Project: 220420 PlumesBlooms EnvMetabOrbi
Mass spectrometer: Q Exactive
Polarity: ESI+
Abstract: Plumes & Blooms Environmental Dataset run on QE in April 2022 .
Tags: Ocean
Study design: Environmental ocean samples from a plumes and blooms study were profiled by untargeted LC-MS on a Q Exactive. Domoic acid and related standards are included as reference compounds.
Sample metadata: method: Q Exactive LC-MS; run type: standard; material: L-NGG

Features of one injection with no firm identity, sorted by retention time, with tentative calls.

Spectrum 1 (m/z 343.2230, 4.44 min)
84.045 ... 17 [C4H6NO+] / 109.065 ... 29 [C7H9O+] / 114.055 ... 11 [C5H8NO2+] / 130.050 ... 100 / 133.101 ... 35 [C10H13+] / 142.050 ... 20 / 143.107 ... 40 [C8H15O2+] / 151.112 ... 62 [C10H15O+] / 152.071 ... 11 [C8H10NO2+] / 178.086 ... 34 [C10H12NO2+] / 198.076 ... 43 [C9H12NO4+] / 216.087 ... 95 [C9H14NO5+] / 224.092 ... 61 / 280.155 ... 31 [C15H22NO4+ loss of C2H9NO]
Call: Ion formula probably C17H31N2O5+. Confidence 0.77.

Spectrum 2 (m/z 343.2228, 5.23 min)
84.045 ... 15 [C4H6NO+] / 93.070 ... 13 [C7H9+] / 109.065 ... 33 [C7H9O+] / 114.055 ... 29 [C5H8NO2+] / 130.050 ... 29 / 133.101 ... 51 [C10H13+] / 142.050 ... 71 / 151.112 ... 79 [C10H15O+] / 178.087 ... 23 [C10H12NO2+] / 210.113 ... 71 [C11H16NO3+] / 224.092 ... 43 / 262.144 ... 7 [C15H20NO3+ loss of C2H11NO2] / 280.155 ... 70 [C15H22NO4+ loss of C2H9NO] / 298.165 ... 100 [C15H24NO5+ loss of C2H7N]
Call: Ion formula probably C17H31N2O5+. Confidence 0.77.

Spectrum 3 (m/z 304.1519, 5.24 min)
81.070 ... 97 [C6H9+] / 82.073 ... 44 / 84.045 ... 51 [C4H6NO+] / 95.086 ... 53 [C7H11+] / 96.089 ... 24 / 114.055 ... 51 [C5H8NO2+] / 115.059 ... 32 / 137.133 ... 28 [C10H17+] / 142.050 ... 28 / 160.061 ... 28 [C6H10NO4+] / 161.065 ... 27 / 162.065 ... 39 / 286.192 ... 37 / 304.153 ... 100 [precursor]
Call: Ion formula probably C15H23NNaO4+. Confidence 0.57.

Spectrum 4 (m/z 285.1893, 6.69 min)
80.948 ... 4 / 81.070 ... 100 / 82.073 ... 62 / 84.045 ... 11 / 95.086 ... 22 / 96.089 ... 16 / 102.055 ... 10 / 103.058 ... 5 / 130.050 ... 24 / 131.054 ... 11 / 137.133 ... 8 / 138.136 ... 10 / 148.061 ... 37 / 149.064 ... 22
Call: The ion is C15H26NO4+. What was isolated is the M+1 isotope of that ion. Confidence 0.91.

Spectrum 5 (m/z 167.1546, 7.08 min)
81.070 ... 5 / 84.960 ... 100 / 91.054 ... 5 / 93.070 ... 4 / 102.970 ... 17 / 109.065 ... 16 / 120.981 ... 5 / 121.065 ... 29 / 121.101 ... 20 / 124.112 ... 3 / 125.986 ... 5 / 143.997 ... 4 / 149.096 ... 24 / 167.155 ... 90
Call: Ion formula probably C10H19N2+. The call may need more than this one scan. Much of the strong signal is not assigned to this ion.

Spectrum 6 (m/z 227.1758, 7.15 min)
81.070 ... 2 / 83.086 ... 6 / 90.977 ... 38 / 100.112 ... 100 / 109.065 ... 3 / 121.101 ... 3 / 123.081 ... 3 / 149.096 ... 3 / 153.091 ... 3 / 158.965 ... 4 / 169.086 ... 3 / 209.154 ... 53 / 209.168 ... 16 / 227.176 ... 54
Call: Ion C12H23N2O2+, likely [M+H]+ of C12H22N2O2; structure open.

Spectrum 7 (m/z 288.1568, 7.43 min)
81.070 ... 1 [C6H9+] / 88.065 ... 1 / 107.086 ... 1 [C8H11+] / 109.101 ... 2 [C8H13+] / 113.992 ... 1 / 152.032 ... 11 [C5H7NNaO3+] / 164.032 ... 16 [C6H7NNaO3+] / 179.107 ... 2 [C11H15O2+] / 253.106 ... 2 / 288.157 ... 100 [precursor]
Call: Ion formula probably C15H23NNaO3+. Confidence 0.67.

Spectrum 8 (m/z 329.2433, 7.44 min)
81.070 ... 20 [C6H9+] / 84.045 ... 24 [C4H6NO+] / 95.086 ... 6 [C7H11+] / 114.055 ... 40 [C5H8NO2+] / 130.050 ... 30 / 137.133 ... 20 [C10H17+] / 142.050 ... 100 / 156.066 ... 8 [C7H10NO3+] / 198.113 ... 8 [C10H16NO3+] / 210.113 ... 7 / 266.175 ... 88 [C15H24NO3+ loss of C2H9NO]
Call: Ion C17H33N2O4+, likely [M+NH4]+ of C17H29NO4; structure open. Likely class: Carboxylic acids and derivatives. Confidence 0.84.

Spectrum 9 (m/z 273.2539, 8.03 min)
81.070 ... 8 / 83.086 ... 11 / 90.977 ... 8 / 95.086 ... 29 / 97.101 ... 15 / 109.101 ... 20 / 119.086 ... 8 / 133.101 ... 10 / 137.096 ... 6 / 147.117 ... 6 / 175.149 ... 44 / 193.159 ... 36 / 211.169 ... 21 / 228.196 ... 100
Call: Losses from the precursor: C2H7N to 228.196. By mass alone: 109.101 C8H13+, 97.101 C7H13+, 95.086 C7H11+, 83.086 C6H11+, 81.070 C6H9+. Formula candidates: C15H33N2O2+, score 0.10. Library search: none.

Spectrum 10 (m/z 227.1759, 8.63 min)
83.086 ... 4 / 90.977 ... 44 / 100.112 ... 100 [C6H14N+] / 158.964 ... 4 / 209.166 ... 32 [C12H21N2O+ loss of H2O] / 227.176 ... 50 [precursor]
Call: Ion C12H23N2O2+, likely [M+H]+ of C12H22N2O2; structure open. Confidence 0.85.
Candidates for C12H22N2O2 [M+H]+, with the chance of each: 1,8-diazacyclotetradecane-2,7-dione, O=C1CCCCC(=O)NCCCCCCN1: 0.60; something else: 0.40

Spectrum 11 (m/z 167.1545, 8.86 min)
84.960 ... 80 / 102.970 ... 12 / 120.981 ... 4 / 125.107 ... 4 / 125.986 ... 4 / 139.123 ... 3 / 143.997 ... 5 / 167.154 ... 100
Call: Ion formula probably C10H19N2+. The call may need more than this one scan.

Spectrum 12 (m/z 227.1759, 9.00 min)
83.086 ... 4 / 90.977 ... 57 / 100.112 ... 100 [C6H14N+] / 117.139 ... 2 / 158.964 ... 5 / 209.166 ... 33 [C12H21N2O+ loss of H2O] / 227.176 ... 48 [precursor]
Call: Ion C12H23N2O2+, likely [M+H]+ of C12H22N2O2; structure open. Confidence 0.85.
Candidates for C12H22N2O2 [M+H]+, with the chance of each: 1,8-diazacyclotetradecane-2,7-dione, O=C1CCCCC(=O)NCCCCCCN1: 0.60; something else: 0.40

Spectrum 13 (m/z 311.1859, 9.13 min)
111.044 ... 4 / 153.055 ... 8 [C8H9O3+] / 181.050 ... 5 [C9H9O4+] / 181.122 ... 3 / 191.107 ... 5 [C12H15O2+] / 209.118 ... 100 [C12H17O3+] / 237.113 ... 85 [C13H17O4+ loss of C4H10O] / 255.123 ... 14 [C13H19O5+ loss of C4H8] / 293.175 ... 7 [C17H25O4+ loss of H2O] / 311.186 ... 6 [precursor]
Call: Ion C17H27O5+, likely [M+H]+ of C17H26O5; structure open. Confidence 0.83.

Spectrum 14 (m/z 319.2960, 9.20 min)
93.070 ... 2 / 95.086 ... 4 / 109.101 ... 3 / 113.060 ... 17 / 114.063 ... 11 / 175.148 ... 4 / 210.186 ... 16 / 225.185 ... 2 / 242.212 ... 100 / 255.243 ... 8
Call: By mass alone: 113.060 C6H9O2+. Formula candidates: C17H39N2O3+, score 0.28. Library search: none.

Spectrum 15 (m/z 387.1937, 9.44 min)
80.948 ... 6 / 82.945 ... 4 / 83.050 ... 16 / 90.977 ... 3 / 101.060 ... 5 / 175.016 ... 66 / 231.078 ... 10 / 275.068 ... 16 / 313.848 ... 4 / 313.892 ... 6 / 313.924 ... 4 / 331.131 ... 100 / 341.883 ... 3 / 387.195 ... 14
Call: Losses from the precursor: C4H8 to 331.131. By mass alone: 83.050 C5H7O+. No confident formula. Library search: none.

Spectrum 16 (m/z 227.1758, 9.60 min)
83.086 ... 7 [C6H11+] / 90.977 ... 96 / 95.086 ... 5 [C7H11+] / 100.112 ... 100 [C6H14N+] / 107.086 ... 2 / 109.101 ... 3 / 114.091 ... 2 / 121.101 ... 3 / 151.148 ... 3 / 158.965 ... 9 / 191.180 ... 2 / 209.166 ... 35 [C12H21N2O+ loss of H2O] / 227.176 ... 53 [precursor]
Call: [M+H]+ of C12H22N2O2; best candidate, uncertain: 1,8-diazacyclotetradecane-2,7-dione, O=C1CCCCC(=O)NCCCCCCN1. This scan alone may not settle the call. Confidence 0.58.
Candidates for C12H22N2O2 [M+H]+, with the chance of each: 1,8-diazacyclotetradecane-2,7-dione, O=C1CCCCC(=O)NCCCCCCN1: 0.58; something else: 0.42

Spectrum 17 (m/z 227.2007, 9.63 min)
81.070 ... 12 [C6H9+] / 83.086 ... 18 [C6H11+] / 90.977 ... 99 / 95.086 ... 48 [C7H11+] / 100.112 ... 100 / 107.086 ... 17 [C8H11+] / 109.101 ... 45 [C8H13+] / 121.101 ... 30 [C9H13+] / 123.117 ... 22 [C9H15+] / 135.117 ... 25 / 149.133 ... 28 [C11H17+ loss of C3H10O2] / 151.148 ... 43 [C11H19+ loss of C3H8O2] / 191.180 ... 33 [C14H23+ loss of 2 H2O] / 209.166 ... 31
Call: Ion C14H27O2+, likely [M+H]+ of C14H26O2; structure open. Confidence 0.95.

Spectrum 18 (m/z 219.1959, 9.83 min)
80.948 ... 2 / 82.945 ... 40 / 83.086 ... 9 [C6H11+] / 89.060 ... 100 / 90.977 ... 9 / 101.096 ... 19 [C6H13O+] / 107.071 ... 14 [C4H11O3+] / 145.123 ... 8 [C8H17O2+ loss of C4H10O] / 163.133 ... 4 [C8H19O3+ loss of C4H8]
Call: [M+H]+ of C12H26O3; best candidate, uncertain: 1-[2-(2-butoxyethoxy)ethoxy]butane, CCCCOCCOCCOCCCC. Likely class: Organooxygen compounds. Confidence 0.66.
Candidates for C12H26O3 [M+H]+, with the chance of each: 1-[2-(2-butoxyethoxy)ethoxy]butane, CCCCOCCOCCOCCCC: 0.66; something else: 0.34

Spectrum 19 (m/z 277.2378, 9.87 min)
80.948 ... 9 / 82.945 ... 7 / 85.101 ... 21 [C6H13+ from *CCCCCC] / 87.023 ... 2 / 89.060 ... 100 / 107.070 ... 3 / 133.086 ... 19 / 151.097 ... 30 [C6H15O4+ from *OCCOCCOCCO] / 157.049 ... 3
Call: [M+H]+ of C15H32O4, probably 2-[2-(2-nonoxyethoxy)ethoxy]ethanol, CCCCCCCCCOCCOCCOCCO. Likely class: Organooxygen compounds. Confidence 0.73.
Candidates for C15H32O4 [M+H]+, with the chance of each: 2-[2-(2-nonoxyethoxy)ethoxy]ethanol, CCCCCCCCCOCCOCCOCCO: 0.73; 2-[2-[2-(2-methyloctoxy)ethoxy]ethoxy]ethanol, CCCCCCC(C)COCCOCCOCCO: 0.03; something else: 0.24

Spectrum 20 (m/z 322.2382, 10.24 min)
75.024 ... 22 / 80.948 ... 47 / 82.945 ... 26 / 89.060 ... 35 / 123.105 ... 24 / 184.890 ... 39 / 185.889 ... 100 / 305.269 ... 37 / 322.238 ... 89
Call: Ion formula probably C19H32NO3+.

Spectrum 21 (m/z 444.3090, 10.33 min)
80.948 ... 3 / 83.086 ... 18 [C6H11+] / 90.977 ... 8 / 98.984 ... 10 [H4O4P+] / 101.096 ... 25 [C6H13O+] / 125.000 ... 4 / 143.011 ... 15 [C2H8O5P+] / 158.965 ... 2 / 199.073 ... 100 [C6H16O5P+] / 203.128 ... 4 / 225.089 ... 3 / 299.162 ... 81 [C12H28O6P+] / 313.802 ... 3 / 399.251 ... 45 [C18H40O7P+ loss of C2H7N]
Call: Ion C20H47NO7P+, likely [M+NH4]+ of C20H43O7P; structure open. Confidence 0.84.
Candidates for C20H43O7P [M+NH4]+, with the chance of each: CCCCCCOCCOP(=O)(OCCOCCCC)OCCOCCCC (in silico): 0.10; something else: 0.90

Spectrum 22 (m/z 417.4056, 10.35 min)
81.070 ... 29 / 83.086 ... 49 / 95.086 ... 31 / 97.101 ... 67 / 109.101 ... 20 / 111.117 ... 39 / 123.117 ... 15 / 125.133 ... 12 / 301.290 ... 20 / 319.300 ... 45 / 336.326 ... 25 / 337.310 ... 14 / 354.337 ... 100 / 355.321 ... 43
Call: By mass alone: 125.133 C9H17+, 123.117 C9H15+, 111.117 C8H15+, 109.101 C8H13+, 97.101 C7H13+, 95.086 C7H11+, 83.086 C6H11+, 81.070 C6H9+. Formula candidates: C24H53N2O3+, score 0.09. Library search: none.

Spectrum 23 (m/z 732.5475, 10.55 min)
87.044 ... 10 [C4H7O2+] / 89.060 ... 100 [C4H9O2+] / 107.071 ... 3 / 119.008 ... 3 / 131.070 ... 3 / 133.086 ... 64 [C6H13O3+] / 177.112 ... 17 [C8H17O4+] / 184.073 ... 9 / 189.851 ... 3 / 295.984 ... 3 / 547.333 ... 5 [C24H51O13+] / 719.339 ... 4
Call: [M+NH4]+ of C36H74O13; a weak lead is CCCCCCCCCCCCOCCOCCOCCOCCOCCOCCOCCOCCOCCOCCOCCOCCO or something close to it. Likely class: Organooxygen compounds. Confidence 0.59.
Candidates for C36H74O13 [M+NH4]+, with the chance of each: CCCCCCCCCCCCOCCOCCOCCOCCOCCOCCOCCOCCOCCOCCOCCOCCO: 0.59; CCCCCCCCCCCCC(O)COCCOCCOCCOCCOCCOCCOCCOCCOCCOCCOCCO: 0.03; something else: 0.38

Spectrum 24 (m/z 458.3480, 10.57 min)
85.101 ... 21 [C6H13+] / 89.060 ... 91 / 93.070 ... 11 [C7H9+] / 121.065 ... 85 [C8H9O+] / 133.086 ... 62 / 147.081 ... 11 [C10H11O+] / 165.091 ... 51 [C10H13O2+] / 209.118 ... 21 [C12H17O3+] / 247.206 ... 19 [C17H27O+] / 291.232 ... 22 / 313.884 ... 9 / 313.919 ... 8 / 315.181 ... 100 [C16H27O6+] / 441.323 ... 26 [C25H45O6+ loss of NH3]
Call: [M+NH4]+ of C25H44O6; a weak lead is CCCCCCCCCc1ccc(OCCOCCOCCOCCOCCO)cc1 or something close to it. Likely class: Benzene and substituted derivatives. Confidence 0.51.
Candidates for C25H44O6 [M+NH4]+, with the chance of each: CCCCCCC(C)(C)c1ccc(OCCOCCOCCOCCOCCO)cc1: 0.28; CCCCCCCCCc1ccc(OCCOCCOCCOCCOCCO)cc1: 0.14; something else: 0.58

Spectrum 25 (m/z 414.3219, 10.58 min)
85.102 ... 21 [C6H13+] / 89.060 ... 43 / 90.977 ... 5 / 93.070 ... 8 [C7H9+] / 121.065 ... 67 [C8H9O+] / 133.086 ... 23 / 147.081 ... 4 [C10H11O+] / 165.091 ... 39 [C10H13O2+] / 177.112 ... 5 / 209.118 ... 9 [C12H17O3+] / 247.206 ... 4 / 271.154 ... 100 [C14H23O5+] / 313.900 ... 4 / 397.295 ... 7 [C23H41O5+ loss of NH3]
Call: Ion C23H44NO5+, likely [M+NH4]+ of C23H40O5; structure open. Confidence 1.00.
Candidates for C23H40O5 [M+NH4]+, with the chance of each: CCCCCCC(C)(C)c1ccc(OCCOCCOCCOCCO)cc1: 0.30; something else: 0.70

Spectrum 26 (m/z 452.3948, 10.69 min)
80.948 ... 4 / 89.060 ... 63 / 120.103 ... 3 / 133.086 ... 56 / 151.096 ... 3 / 177.113 ... 9 / 239.149 ... 100 [C10H23O6+] / 313.892 ... 4 / 313.929 ... 9 / 390.354 ... 3 / 452.396 ... 9 [precursor]
Call: Likely CCCCCCCCCCCCCCOCCOCCOCCOCCOCCO or a close isomer (C24H50O6, [M+NH4]+). Likely class: Organooxygen compounds. Confidence 0.74.
Candidates for C24H50O6 [M+NH4]+, with the chance of each: CCCCCCCCCCCCCCOCCOCCOCCOCCOCCO: 0.74; something else: 0.26

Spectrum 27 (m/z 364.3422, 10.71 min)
80.948 ... 3 / 89.060 ... 81 / 90.063 ... 9 / 90.977 ... 3 / 107.070 ... 6 [C4H11O3+] / 133.086 ... 26 / 134.089 ... 7 / 151.097 ... 100 [C6H15O4+] / 177.112 ... 3 / 184.889 ... 3 / 195.123 ... 17 / 196.126 ... 11 / 313.936 ... 5 / 364.343 ... 3 [precursor]
Call: [M+NH4]+ of C20H42O4; a weak lead is 2-[2-(2-tetradecoxyethoxy)ethoxy]ethanol, CCCCCCCCCCCCCCOCCOCCOCCO or something close to it. Likely class: Organooxygen compounds. Confidence 0.50.
Candidates for C20H42O4 [M+NH4]+, with the chance of each: 2-[2-(2-tetradecoxyethoxy)ethoxy]ethanol, CCCCCCCCCCCCCCOCCOCCOCCO: 0.50; 2-[2-(2-tetradecan-2-yloxyethoxy)ethoxy]ethanol, CCCCCCCCCCCCC(C)OCCOCCOCCO: 0.05; something else: 0.45

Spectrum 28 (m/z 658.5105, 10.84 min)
87.044 ... 9 [C4H7O2+] / 89.060 ... 100 [C4H9O2+] / 91.895 ... 2 / 131.070 ... 4 / 133.086 ... 68 [C6H13O3+] / 177.112 ... 16 [C8H17O4+] / 221.139 ... 2 / 459.280 ... 12 [C20H43O11+] / 658.508 ... 2 [precursor]
Call: Ion C33H72NO11+, likely [M+NH4]+ of C33H68O11; structure open. Likely class: Organooxygen compounds. Confidence 0.78.
Candidates for C33H68O11 [M+NH4]+, with the chance of each: C13-Alcohol-10-ethoxylate, CCCCCCCCCCCCCOCCOCCOCCOCCOCCOCCOCCOCCOCCOCCO: 0.23; CCCCCCCCCCCC(C)OCCOCCOCCOCCOCCOCCOCCOCCOCCOCCO: 0.20; CC(C)CCCCCCCCCCOCCOCCOCCOCCOCCOCCOCCOCCOCCOCCO: 0.05; something else: 0.52

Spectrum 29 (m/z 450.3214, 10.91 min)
109.101 ... 33 [C8H13+] / 113.096 ... 4 [C7H13O+] / 127.112 ... 100 [C8H15O+] / 149.024 ... 67 [C8H5O3+] / 158.161 ... 3 / 313.889 ... 6 / 313.923 ... 7 / 392.189 ... 3
Call: Ion C26H44NO5+, likely [M+NH4]+ of C26H40O5; structure open. Likely class: Benzene and substituted derivatives. Confidence 0.71.
